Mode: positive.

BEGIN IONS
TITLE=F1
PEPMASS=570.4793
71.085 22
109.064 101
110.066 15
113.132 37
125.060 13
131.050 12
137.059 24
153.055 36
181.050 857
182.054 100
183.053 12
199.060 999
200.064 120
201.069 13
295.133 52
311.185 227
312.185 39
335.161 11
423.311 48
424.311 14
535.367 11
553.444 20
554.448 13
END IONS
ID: Main product ions: 311.185 C17H27O5+, 199.060 C9H11O5+, 181.050 C9H9O4+, 109.064 C7H9O+. Likely formula C33H60O6 ([M+NH4]+, ion C33H64NO6+). (p = 0.84). RT = 1063 s.
Ranked candidates for C33H60O6 [M+NH4]+: tris(2-ethylhexyl) cyclohexane-1,2,4-tricarboxylate, CCCCC(CC)COC(=O)C1CCC(C(=O)OCC(CC)CCCC)C(C(=O)OCC(CC)CCCC)C1 0.16 | tris(2-ethylhexyl) cyclohexane-1,2,3-tricarboxylate, CCCCC(CC)COC(=O)C1CCCC(C(=O)OCC(CC)CCCC)C1C(=O)OCC(CC)CCCC 0.10 | tris(2-ethylhexyl) cyclohexane-1,3,5-tricarboxylate, CCCCC(CC)COC(=O)C1CC(C(=O)OCC(CC)CCCC)CC(C(=O)OCC(CC)CCCC)C1 0.07 | trioctyl cyclohexane-1,3,5-tricarboxylate, CCCCCCCCOC(=O)C1CC(C(=O)OCCCCCCCC)CC(C(=O)OCCCCCCCC)C1 0.05 | tris(6-methylheptyl) cyclohexane-1,3,5-tricarboxylate, CC(C)CCCCCOC(=O)C1CC(C(=O)OCCCCCC(C)C)CC(C(=O)OCCCCCC(C)C)C1 0.04 | none of these 0.58

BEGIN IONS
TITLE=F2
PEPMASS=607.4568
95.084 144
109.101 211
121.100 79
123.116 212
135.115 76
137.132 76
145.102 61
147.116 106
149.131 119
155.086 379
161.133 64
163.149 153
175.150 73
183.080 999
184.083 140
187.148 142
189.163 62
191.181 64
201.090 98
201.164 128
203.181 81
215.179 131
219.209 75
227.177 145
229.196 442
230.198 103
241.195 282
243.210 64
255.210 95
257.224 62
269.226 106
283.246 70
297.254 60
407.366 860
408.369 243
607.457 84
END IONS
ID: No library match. No confident formula. Low-mass fragments fit 163.149 C12H19+. RT = 1064 s

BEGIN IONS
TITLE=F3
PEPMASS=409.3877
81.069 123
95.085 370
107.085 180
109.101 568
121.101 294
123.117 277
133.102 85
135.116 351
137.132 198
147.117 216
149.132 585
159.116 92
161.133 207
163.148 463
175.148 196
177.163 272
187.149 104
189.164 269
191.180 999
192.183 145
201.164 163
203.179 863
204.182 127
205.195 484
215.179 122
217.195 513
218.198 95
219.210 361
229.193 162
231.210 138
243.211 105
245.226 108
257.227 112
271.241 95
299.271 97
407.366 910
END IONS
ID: Best ion formula, uncertain: C30H49+. This ion alone may not settle the call. (p = 0.57). RT = 1063 s

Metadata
Organism or sample type: Euphorbia abdelkuri
Instrument: Maxis II q-TOF
Preparation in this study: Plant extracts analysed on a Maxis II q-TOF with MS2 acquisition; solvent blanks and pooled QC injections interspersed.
Study: Various plant parts
Tags: Euphorbia, LC-MS
